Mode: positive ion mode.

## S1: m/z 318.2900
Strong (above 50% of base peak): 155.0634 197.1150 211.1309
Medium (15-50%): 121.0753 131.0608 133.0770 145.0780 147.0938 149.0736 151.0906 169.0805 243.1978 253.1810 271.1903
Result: No confident formula. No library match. Observed at 4.7 min.

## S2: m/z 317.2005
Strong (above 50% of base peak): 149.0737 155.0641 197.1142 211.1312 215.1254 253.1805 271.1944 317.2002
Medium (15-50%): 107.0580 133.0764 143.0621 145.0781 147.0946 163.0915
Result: Mass differences fit CH2O2 to 271.1944. Fragments with one fitting formula: 133.0764 C8H9N2+. No confident formula. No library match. Observed at 4.8 min.

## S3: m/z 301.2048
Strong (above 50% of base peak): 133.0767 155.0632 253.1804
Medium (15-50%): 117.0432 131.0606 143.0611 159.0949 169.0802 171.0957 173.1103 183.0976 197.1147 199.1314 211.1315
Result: No confident formula. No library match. Observed at 4.8 min.

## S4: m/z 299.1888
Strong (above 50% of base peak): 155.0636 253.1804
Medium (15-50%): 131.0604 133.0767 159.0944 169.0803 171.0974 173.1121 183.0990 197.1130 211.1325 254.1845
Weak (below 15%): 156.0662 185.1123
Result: No confident formula. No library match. Observed at 4.8 min.

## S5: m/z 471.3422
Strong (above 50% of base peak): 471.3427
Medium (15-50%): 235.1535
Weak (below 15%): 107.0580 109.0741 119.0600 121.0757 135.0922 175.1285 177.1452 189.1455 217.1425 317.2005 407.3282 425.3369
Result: Mass differences fit CH2O2 to 425.3369. Fragments with one fitting formula: 135.0922 C8H11N2+, 121.0757 C7H9N2+, 119.0600 C7H7N2+. No confident formula. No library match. Observed at 5.1 min.

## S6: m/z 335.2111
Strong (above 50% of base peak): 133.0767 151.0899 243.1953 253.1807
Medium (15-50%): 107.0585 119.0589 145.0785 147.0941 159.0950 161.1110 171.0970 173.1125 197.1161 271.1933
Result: Mass differences fit CH2O2 + H2O to 271.1933. No confident formula. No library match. Observed at 5.1 min.

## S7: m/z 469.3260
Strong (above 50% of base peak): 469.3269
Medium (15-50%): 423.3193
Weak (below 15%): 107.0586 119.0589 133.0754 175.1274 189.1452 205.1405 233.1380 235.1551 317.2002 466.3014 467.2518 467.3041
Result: Mass differences fit CH2O2 to 423.3193. No confident formula. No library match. Observed at 5.3 min.

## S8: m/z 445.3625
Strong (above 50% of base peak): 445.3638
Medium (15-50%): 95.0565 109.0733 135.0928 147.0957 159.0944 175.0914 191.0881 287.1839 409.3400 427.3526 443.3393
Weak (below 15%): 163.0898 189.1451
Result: Mass differences fit 2 H2O to 409.3400. No confident formula. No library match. Observed at 5.6 min.

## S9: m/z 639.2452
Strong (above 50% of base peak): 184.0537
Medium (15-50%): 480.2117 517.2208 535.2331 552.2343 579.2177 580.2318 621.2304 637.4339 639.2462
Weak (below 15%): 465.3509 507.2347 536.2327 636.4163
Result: Likely formula C35H34N4O8 ([M+H]+, ion C35H35N4O8+). Observed at 5.6 min.

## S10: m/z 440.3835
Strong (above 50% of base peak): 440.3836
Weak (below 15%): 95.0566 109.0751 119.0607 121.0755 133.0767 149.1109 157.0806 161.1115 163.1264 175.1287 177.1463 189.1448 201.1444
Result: Fragments with one fitting formula: 119.0607 C7H7N2+. No confident formula. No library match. Observed at 5.7 min.

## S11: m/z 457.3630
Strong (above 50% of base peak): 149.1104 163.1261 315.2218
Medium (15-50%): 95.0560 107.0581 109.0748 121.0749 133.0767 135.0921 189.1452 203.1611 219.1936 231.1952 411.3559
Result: Mass differences fit CH2O2 to 411.3559. Fragments with one fitting formula: 135.0921 C8H11N2+. No confident formula. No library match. Observed at 5.9 min.

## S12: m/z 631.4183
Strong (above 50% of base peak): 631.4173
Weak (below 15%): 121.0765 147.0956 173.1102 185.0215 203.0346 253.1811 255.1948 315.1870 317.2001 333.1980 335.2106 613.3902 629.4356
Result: Tentative composition C35H60NaO8+. A better scan would help confirm this. Observed at 6.2 min.

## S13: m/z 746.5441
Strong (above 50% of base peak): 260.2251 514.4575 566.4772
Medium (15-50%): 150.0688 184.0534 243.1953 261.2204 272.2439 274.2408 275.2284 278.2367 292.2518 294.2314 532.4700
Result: No confident formula. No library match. Observed at 6.3 min.

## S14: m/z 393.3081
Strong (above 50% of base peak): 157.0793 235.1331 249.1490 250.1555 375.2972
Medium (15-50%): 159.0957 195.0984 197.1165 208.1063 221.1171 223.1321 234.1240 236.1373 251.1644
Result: Mass differences fit H2O to 375.2972. No confident formula. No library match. Observed at 6.5 min.

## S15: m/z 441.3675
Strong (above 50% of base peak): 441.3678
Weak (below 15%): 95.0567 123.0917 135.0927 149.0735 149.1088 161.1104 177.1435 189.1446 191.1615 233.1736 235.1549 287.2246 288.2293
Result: Fragments with one fitting formula: 123.0917 C7H11N2+. No confident formula. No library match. Observed at 6.5 min.

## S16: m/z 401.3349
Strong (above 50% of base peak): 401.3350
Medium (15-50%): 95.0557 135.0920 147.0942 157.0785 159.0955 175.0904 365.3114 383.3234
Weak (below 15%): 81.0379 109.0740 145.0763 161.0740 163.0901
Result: Mass differences fit H2O to 383.3234. Fragments with one fitting formula: 145.0763 C9H9N2+, 135.0920 C8H11N2+. No confident formula. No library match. Observed at 6.6 min.

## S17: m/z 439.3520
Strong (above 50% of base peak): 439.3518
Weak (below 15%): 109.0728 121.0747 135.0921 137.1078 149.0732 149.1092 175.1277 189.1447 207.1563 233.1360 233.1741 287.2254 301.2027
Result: Fragments with one fitting formula: 135.0921 C8H11N2+. No confident formula. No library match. Observed at 6.7 min.

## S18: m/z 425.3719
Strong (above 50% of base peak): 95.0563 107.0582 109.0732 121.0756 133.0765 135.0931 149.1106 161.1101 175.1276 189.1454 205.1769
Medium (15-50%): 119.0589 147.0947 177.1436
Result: Fragments with one fitting formula: 121.0756 C7H9N2+. No confident formula. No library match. Observed at 6.7 min.

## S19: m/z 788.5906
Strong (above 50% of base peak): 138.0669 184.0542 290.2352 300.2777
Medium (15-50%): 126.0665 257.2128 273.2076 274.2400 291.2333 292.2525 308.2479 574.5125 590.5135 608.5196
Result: Fragments with one fitting formula: 126.0665 C5H8N3O+. No confident formula. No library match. Observed at 6.7 min.

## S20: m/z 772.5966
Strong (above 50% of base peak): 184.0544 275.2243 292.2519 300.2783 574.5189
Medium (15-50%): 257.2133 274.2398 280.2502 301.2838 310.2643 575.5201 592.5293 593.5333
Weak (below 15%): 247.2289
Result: No confident formula. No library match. Observed at 6.7 min.

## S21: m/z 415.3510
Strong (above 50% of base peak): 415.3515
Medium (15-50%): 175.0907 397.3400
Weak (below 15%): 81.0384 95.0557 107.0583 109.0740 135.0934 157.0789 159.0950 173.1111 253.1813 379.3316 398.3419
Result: Mass differences fit H2O to 397.3400. No confident formula. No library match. Observed at 6.8 min.

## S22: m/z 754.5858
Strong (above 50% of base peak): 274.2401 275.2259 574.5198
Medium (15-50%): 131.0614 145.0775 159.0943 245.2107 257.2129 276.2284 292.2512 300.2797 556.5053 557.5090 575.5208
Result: Mass differences fit C6H12O6 to 574.5198. No confident formula. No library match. Observed at 6.8 min.

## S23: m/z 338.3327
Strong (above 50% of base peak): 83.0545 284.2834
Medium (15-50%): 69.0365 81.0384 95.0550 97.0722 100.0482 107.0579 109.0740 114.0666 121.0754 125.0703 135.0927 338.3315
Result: Fragments with one fitting formula: 114.0666 C4H8N3O+. No confident formula. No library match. Observed at 6.9 min.

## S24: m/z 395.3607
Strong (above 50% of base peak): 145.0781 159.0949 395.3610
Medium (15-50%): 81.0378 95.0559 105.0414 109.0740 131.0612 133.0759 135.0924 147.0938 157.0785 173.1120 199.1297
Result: Fragments with one fitting formula: 133.0759 C8H9N2+. No confident formula. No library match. Observed at 6.9 min.

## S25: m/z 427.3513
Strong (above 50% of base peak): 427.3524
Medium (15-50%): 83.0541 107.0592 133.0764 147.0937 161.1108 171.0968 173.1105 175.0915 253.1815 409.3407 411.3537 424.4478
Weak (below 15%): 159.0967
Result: Mass differences fit H2O to 409.3407. Fragments with one fitting formula: 133.0764 C8H9N2+. No confident formula. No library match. Observed at 6.9 min.

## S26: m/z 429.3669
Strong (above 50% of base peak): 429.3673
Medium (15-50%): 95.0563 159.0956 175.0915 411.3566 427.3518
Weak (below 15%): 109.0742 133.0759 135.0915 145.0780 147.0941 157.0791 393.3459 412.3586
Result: Mass differences fit H2O to 411.3566, 2 H2O to 393.3459. Fragments with one fitting formula: 135.0915 C8H11N2+, 133.0759 C8H9N2+. No confident formula. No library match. Observed at 6.9 min.

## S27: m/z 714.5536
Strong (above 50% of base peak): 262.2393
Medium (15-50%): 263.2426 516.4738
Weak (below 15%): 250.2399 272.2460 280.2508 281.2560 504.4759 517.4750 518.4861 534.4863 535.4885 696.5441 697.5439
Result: Tentative composition C40H76NO9+. Observed at 7.0 min.

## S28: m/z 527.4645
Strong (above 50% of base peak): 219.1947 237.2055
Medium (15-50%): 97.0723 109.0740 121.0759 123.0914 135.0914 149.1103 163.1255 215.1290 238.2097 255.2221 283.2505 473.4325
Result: Mass differences fit 3 H2O to 473.4325. Fragments with one fitting formula: 135.0914 C8H11N2+, 123.0914 C7H11N2+, 121.0759 C7H9N2+. No confident formula. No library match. Observed at 7.0 min.

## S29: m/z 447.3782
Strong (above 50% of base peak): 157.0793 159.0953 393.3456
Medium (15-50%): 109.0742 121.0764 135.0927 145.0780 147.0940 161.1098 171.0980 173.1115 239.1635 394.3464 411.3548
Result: Mass differences fit 3 H2O to 393.3456. Fragments with one fitting formula: 121.0764 C7H9N2+. No confident formula. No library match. Observed at 7.1 min.

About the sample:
Source: Trachymyrmex septentrionalis and its fungal garden
Instrument: impact HD
Study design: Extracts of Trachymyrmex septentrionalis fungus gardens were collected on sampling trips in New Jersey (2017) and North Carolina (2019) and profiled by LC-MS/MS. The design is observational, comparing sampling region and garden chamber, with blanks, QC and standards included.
Extract: dichloromethane:methanol 2:1
Latitude and longitude as deposited: 34.70 N, 78.62 W
Chamber: top
Material: fungus garden
Dataset: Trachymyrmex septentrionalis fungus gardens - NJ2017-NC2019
